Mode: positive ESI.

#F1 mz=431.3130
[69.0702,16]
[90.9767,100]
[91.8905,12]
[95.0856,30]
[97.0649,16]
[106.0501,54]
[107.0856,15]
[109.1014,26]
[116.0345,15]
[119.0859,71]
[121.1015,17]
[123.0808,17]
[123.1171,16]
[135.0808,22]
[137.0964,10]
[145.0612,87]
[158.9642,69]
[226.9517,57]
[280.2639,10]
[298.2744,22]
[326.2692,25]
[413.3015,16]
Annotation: Ion C22H43N2O6+, likely [M+H]+ of C22H42N2O6; structure open. Class: Carboxylic acids and derivatives. (p = 0.97). Eluted at 5.3 min.
Peak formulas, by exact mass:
69.0702: C5H9+
95.0856: C7H11+
97.0649: C6H9O+
106.0501: C3H8NO3+
107.0856: C8H11+
109.1014: C8H13+
116.0345: C4H6NO3+
119.0859: C9H11+
123.1171: C9H15+
135.0808: C9H11O+
137.0964: C9H13O+
145.0612: C5H9N2O3+
280.2639: C18H34NO+
298.2744: C18H36NO2+
326.2692: C19H36NO3+
413.3015: C22H41N2O5+
Possible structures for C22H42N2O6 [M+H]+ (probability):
N-3-hydroxy-13-methyl-hexadecanoyl glycyl-serine, CC(C)CCCCCCCCCCCC(O)CC(=O)NCC(=O)NC(CO)C(=O)O (0.28)
CCCCCCCCCCCCCCC(O)CC(=O)NCC(=O)NC(CO)C(=O)O (in silico) (0.03)
not listed (0.69)

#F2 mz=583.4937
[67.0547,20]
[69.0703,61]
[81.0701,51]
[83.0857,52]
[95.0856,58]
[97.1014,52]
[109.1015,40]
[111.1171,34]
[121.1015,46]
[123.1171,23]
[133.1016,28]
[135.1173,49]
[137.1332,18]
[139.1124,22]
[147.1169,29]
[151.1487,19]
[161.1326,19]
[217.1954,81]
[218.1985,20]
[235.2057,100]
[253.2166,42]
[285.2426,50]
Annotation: Ranked ion formulas (unconfirmed): C35H67O6+ (97% of fragment height). Top candidate: [M+H]+ of C35H66O6. Under C35H67O6+: assigned ions: 285.2426 C17H33O3+, 253.2166 C16H29O2+, 235.2057 C16H27O+, 217.1954 C16H25+, 161.1326 C12H17+, 151.1487 C11H19+, 147.1169 C11H15+, 139.1124 C9H15O+, 137.1332 C10H17+, 135.1173 C10H15+, 133.1016 C10H13+, 123.1171 C9H15+, 111.1171 C8H15+, 109.1015 C8H13+, 97.1014 C7H13+, 95.0856 C7H11+, 83.0857 C6H11+, 81.0701 C6H9+, 69.0703 C5H9+, 67.0547 C5H7+. Eluted at 7.4 min.

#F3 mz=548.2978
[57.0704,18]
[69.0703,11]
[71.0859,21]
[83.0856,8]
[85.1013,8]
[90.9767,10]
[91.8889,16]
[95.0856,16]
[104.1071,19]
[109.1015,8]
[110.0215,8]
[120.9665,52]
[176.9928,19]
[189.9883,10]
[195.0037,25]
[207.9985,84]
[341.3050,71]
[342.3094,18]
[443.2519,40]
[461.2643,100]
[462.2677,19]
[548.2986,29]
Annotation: Tentatively the lipid LPS 18:0 (C24H48NO9P, [M+Na]+). (p = 0.65). Eluted at 5.8 min.
Peak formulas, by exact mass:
57.0704: C4H9+
69.0703: C5H9+
71.0859: C5H11+
83.0856: C6H11+
85.1013: C6H13+
95.0856: C7H11+
104.1071: C5H14NO+
109.1015: C8H13+
110.0215: C3H5NNaO2+
176.9928: C3H7NaO5P+
189.9883: C3H6NNaO5P+
195.0037: C3H9NaO6P+
207.9985: C3H8NNaO6P+
341.3050: C21H41O3+
461.2643: C21H43NaO7P+
548.2986: precursor

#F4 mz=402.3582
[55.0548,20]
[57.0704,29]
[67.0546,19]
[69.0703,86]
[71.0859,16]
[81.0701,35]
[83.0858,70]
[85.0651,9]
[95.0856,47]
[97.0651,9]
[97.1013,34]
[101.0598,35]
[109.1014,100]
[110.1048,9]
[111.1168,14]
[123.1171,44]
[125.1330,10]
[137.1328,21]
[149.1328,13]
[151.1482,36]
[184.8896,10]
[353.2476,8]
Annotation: Ion C23H48NO4+, likely [M+NH4]+ of C23H44O4; structure open. (p = 0.84). Eluted at 6.4 min.
Peak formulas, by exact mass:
55.0548: C4H7+
57.0704: C4H9+
67.0546: C5H7+
69.0703: C5H9+
71.0859: C5H11+
81.0701: C6H9+
83.0858: C6H11+
85.0651: C5H9O+
95.0856: C7H11+
97.0651: C6H9O+
97.1013: C7H13+
101.0598: C5H9O2+
109.1014: C8H13+
111.1168: C8H15+
123.1171: C9H15+
125.1330: C9H17+
137.1328: C10H17+
149.1328: C11H17+
151.1482: C11H19+

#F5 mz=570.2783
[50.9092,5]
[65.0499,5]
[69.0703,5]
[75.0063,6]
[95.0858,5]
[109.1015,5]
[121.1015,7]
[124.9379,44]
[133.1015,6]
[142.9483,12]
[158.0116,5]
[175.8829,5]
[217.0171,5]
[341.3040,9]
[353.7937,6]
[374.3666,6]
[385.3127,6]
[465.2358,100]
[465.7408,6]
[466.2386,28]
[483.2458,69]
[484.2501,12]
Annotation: Fragments with one fitting formula: 133.1015 C10H13+, 109.1015 C8H13+, 95.0858 C7H11+, 69.0703 C5H9+. Eluted at 5.8 min.

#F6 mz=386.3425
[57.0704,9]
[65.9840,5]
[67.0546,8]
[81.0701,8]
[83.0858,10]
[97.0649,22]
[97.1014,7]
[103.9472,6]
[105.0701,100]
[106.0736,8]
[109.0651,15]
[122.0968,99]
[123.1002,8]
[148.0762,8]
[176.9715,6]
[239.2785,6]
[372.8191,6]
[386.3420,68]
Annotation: Tentatively the lipid FA 18:1 amide of phenethylamine (C26H43NO, [M+H]+). (p = 0.51). Eluted at 7.3 min.
Peak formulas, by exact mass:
57.0704: C4H9+
67.0546: C5H7+
81.0701: C6H9+
83.0858: C6H11+
97.0649: C6H9O+
97.1014: C7H13+
105.0701: C8H9+
109.0651: C7H9O+
122.0968: C8H12N+
148.0762: C9H10NO+
386.3420: precursor

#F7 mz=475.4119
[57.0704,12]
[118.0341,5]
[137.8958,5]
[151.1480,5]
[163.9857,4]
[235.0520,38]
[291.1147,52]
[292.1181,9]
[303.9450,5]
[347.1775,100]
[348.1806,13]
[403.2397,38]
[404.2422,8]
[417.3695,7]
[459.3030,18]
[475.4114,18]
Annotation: Fragments with one fitting formula: 151.1480 C11H19+, 57.0704 C4H9+. Eluted at 7.5 min.

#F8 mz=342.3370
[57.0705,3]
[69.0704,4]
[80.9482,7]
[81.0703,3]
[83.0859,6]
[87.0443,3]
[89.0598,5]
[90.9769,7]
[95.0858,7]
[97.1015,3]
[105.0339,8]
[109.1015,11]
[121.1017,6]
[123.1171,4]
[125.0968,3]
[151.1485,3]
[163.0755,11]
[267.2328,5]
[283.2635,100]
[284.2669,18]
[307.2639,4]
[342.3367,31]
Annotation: Tentatively hexadecanoylcholine, CCCCCCCCCCCCCCCC(=O)OCC[N+](C)(C)C or a related isomer (C21H44NO2, [M]+). Class: Organonitrogen compounds. A better scan would help confirm this. (p = 0.64). Eluted at 5.5 min.
Peak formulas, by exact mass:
83.0859: C6H11+
95.0858: C7H11+
109.1015: C8H13+
283.2635: C18H35O2+
342.3367: precursor
Possible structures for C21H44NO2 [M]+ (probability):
hexadecanoylcholine, CCCCCCCCCCCCCCCC(=O)OCC[N+](C)(C)C (0.64)
not listed (0.36)

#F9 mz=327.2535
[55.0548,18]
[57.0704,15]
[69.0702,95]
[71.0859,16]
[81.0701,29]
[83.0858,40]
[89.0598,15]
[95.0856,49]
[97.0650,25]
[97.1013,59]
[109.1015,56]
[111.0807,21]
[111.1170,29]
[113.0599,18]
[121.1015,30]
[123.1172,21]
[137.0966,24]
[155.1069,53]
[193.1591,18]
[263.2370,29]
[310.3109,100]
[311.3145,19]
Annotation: Ion C19H35O4+, likely [M+H]+ of C19H34O4; structure open. (p = 0.84). Eluted at 5.2 min.
Peak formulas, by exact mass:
55.0548: C4H7+
57.0704: C4H9+
69.0702: C5H9+
71.0859: C5H11+
81.0701: C6H9+
83.0858: C6H11+
95.0856: C7H11+
97.0650: C6H9O+
97.1013: C7H13+
109.1015: C8H13+
111.0807: C7H11O+
111.1170: C8H15+
113.0599: C6H9O2+
123.1172: C9H15+
137.0966: C9H13O+
155.1069: C9H15O2+
193.1591: C13H21O+
263.2370: C18H31O+

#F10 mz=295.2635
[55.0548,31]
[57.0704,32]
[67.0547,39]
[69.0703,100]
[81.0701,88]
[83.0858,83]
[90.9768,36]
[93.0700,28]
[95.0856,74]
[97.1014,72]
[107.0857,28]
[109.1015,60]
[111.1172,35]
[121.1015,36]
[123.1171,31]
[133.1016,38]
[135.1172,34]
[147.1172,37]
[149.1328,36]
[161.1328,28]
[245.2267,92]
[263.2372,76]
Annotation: Tentatively the lipid FA 18:1;O methyl ester (C19H36O3, [M+H-H2O]+). (p = 0.66). Eluted at 7.4 min.
Peak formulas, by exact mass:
55.0548: C4H7+
57.0704: C4H9+
67.0547: C5H7+
69.0703: C5H9+
81.0701: C6H9+
83.0858: C6H11+
93.0700: C7H9+
95.0856: C7H11+
97.1014: C7H13+
107.0857: C8H11+
109.1015: C8H13+
111.1172: C8H15+
123.1171: C9H15+
133.1016: C10H13+
135.1172: C10H15+
147.1172: C11H15+
149.1328: C11H17+
161.1328: C12H17+
245.2267: C18H29+
263.2372: C18H31O+

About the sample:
Organism: Mus musculus
Acquired on: Q Exactive
Preparation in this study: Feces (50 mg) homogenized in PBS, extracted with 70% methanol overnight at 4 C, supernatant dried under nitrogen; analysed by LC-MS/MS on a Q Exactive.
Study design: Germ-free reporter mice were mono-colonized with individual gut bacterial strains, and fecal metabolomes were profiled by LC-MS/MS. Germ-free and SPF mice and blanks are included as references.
This injection: material: feces; treatment: mono-colonized with Paraprevotella clara
Title: Mono-Colonized GF Reporter Mice
Keywords: Germ-free, Mouse
